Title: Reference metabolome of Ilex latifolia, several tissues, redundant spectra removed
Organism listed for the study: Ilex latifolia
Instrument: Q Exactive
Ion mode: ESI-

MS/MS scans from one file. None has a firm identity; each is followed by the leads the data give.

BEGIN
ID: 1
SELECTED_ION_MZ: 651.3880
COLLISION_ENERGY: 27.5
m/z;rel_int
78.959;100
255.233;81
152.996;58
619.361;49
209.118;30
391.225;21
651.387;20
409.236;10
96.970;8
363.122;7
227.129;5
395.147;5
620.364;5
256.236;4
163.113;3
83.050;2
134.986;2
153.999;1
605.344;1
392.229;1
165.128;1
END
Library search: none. Candidate ion formulas, none certain: C32H60O11P- (score 0.83, explains 84%). If right, neutral C32H61O11P, [M-H]-. Assuming C32H60O11P-: main product ions: 619.361 C31H56O10P-, 409.236 C19H38O7P-, 391.225 C19H36O6P-, 363.122 C15H24O8P-, 255.233 C16H31O2-, 227.129 C12H19O4-, 209.118 C12H17O3-, 152.996 C3H6O5P-, 96.970 H2O4P-, 78.959 O3P-.

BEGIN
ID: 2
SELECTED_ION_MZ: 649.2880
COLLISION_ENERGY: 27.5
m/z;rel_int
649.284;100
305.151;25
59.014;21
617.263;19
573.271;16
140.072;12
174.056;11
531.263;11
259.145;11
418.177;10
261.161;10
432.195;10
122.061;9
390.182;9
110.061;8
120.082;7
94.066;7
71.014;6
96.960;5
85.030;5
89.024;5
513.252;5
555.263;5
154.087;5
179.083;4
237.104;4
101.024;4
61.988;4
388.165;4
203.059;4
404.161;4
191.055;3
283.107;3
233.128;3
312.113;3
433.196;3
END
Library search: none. No formula scored well. Neutral losses: CH4O to 617.263. Low-mass fragments fit 154.087 C8H12NO2-, 140.072 C7H10NO2-, 122.061 C7H8NO-, 120.082 C8H10N-, 110.061 C6H8NO-, 101.024 C4H5O3-, 94.066 C6H8N-, 89.024 C3H5O3-, 85.030 C4H5O2-, 71.014 C3H3O2-, 59.014 C2H3O2-.

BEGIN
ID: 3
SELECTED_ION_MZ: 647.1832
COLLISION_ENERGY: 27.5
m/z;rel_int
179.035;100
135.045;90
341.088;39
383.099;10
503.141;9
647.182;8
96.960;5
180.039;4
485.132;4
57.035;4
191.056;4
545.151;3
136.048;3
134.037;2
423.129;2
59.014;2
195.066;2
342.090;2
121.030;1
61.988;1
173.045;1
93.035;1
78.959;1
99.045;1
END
Ion C27H35O18-, likely [M-H]- of C27H36O18; structure open.
Assigned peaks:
- 135.045: C8H7O2-
- 179.035: C9H7O4-
- 341.088: C15H17O9-
- 383.099: C17H19O10-
- 485.132: C21H25O13-
- 503.141: C21H27O14-
- 647.182: C27H35O18- (precursor)

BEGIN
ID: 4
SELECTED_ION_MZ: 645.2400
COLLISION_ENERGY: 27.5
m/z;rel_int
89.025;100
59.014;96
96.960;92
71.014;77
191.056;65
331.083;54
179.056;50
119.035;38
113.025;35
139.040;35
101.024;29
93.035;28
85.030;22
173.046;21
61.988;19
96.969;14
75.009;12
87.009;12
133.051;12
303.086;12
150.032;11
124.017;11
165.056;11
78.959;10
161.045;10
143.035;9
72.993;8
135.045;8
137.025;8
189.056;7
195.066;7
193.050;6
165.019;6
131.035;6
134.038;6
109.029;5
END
Tentative composition C29H41O16-.
Assigned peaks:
- 59.014: C2H3O2-
- 71.014: C3H3O2-
- 72.993: C2HO3-
- 75.009: C2H3O3-
- 85.030: C4H5O2-
- 87.009: C3H3O3-
- 89.025: C3H5O3-
- 93.035: C6H5O-
- 101.024: C4H5O3-
- 109.029: C6H5O2-
- 113.025: C5H5O3-
- 119.035: C4H7O4-
- 124.017: C6H4O3-•
- 131.035: C5H7O4-
- 133.051: C5H9O4-
- 135.045: C8H7O2-
- 137.025: C7H5O3-
- 139.040: C7H7O3-
- 143.035: C6H7O4-
- 150.032: C8H6O3-•
- 161.045: C6H9O5-
- 165.056: C9H9O3-
- 173.046: C7H9O5-
- 179.056: C6H11O6-
- 189.056: C11H9O3-
- 191.056: C7H11O6-
- 331.083: C17H15O7-

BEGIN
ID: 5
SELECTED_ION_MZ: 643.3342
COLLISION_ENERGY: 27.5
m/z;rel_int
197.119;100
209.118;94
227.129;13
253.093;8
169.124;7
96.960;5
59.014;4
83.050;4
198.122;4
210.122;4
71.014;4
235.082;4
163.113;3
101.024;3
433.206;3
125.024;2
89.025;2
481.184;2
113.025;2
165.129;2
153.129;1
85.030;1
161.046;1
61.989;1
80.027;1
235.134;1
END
Ion C32H51O13-, likely [M-H]- of C32H52O13; structure open.
Assigned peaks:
- 59.014: C2H3O2-
- 83.050: C5H7O-
- 169.124: C10H17O2-
- 197.119: C11H17O3-
- 209.118: C12H17O3-
- 227.129: C12H19O4-
- 253.093: C9H17O8-

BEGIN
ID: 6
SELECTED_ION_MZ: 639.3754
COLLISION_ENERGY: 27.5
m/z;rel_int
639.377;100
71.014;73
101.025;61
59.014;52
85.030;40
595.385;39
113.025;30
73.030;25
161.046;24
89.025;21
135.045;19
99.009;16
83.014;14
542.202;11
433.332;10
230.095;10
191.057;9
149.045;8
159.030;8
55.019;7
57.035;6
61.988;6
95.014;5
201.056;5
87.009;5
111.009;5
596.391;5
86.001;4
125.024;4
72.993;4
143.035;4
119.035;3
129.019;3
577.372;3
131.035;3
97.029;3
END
Ion C34H55O11-, likely [M-H]- of C34H56O11; structure open.
Assigned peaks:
- 55.019: C3H3O-
- 57.035: C3H5O-
- 59.014: C2H3O2-
- 71.014: C3H3O2-
- 72.993: C2HO3-
- 73.030: C3H5O2-
- 83.014: C4H3O2-
- 85.030: C4H5O2-
- 87.009: C3H3O3-
- 89.025: C3H5O3-
- 95.014: C5H3O2-
- 99.009: C4H3O3-
- 101.025: C4H5O3-
- 111.009: C5H3O3-
- 113.025: C5H5O3-
- 119.035: C4H7O4-
- 125.024: C6H5O3-
- 129.019: C5H5O4-
- 135.045: C8H7O2-
- 143.035: C6H7O4-
- 149.045: C5H9O5-
- 159.030: C6H7O5-
- 161.046: C6H9O5-
- 191.057: C7H11O6-
- 201.056: C12H9O3-
- 230.095: C14H14O3-•
- 433.332: C27H45O4-
- 595.385: C33H55O9- (CO2 lost)
- 639.377: C34H55O11- (precursor)

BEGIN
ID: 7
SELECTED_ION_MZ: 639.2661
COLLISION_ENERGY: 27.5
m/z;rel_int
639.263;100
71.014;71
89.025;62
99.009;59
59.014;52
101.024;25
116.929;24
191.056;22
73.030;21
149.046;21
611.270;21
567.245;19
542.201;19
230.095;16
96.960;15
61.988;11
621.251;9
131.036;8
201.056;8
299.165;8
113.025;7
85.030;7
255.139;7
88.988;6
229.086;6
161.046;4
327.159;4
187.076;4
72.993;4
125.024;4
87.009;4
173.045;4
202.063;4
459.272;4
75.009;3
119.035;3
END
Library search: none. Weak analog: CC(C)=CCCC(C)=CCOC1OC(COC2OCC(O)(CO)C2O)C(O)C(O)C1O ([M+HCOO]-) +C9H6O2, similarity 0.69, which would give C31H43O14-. No formula scored well. Low-mass fragments fit 149.046 C5H9O5-, 131.036 C5H7O4-, 125.024 C6H5O3-, 113.025 C5H5O3-, 101.024 C4H5O3-, 99.009 C4H3O3-, 89.025 C3H5O3-, 87.009 C3H3O3-, 85.030 C4H5O2-, 73.030 C3H5O2-, 72.993 C2HO3-, 71.014 C3H3O2-, 59.014 C2H3O2-.

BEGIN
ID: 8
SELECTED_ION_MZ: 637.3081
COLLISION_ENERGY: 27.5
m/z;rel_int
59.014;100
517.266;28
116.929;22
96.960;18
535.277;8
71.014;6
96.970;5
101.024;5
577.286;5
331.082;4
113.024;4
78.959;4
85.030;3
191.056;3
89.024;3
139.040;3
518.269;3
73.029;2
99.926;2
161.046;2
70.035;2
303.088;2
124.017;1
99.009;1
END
Tentative composition C29H49O15-.
Assigned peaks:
- 59.014: C2H3O2-
- 71.014: C3H3O2-
- 101.024: C4H5O3-
- 113.024: C5H5O3-
- 331.082: C17H15O7-
- 517.266: C25H41O11-
- 535.277: C25H43O12-
- 577.286: C27H45O13- (C2H4O2 lost)
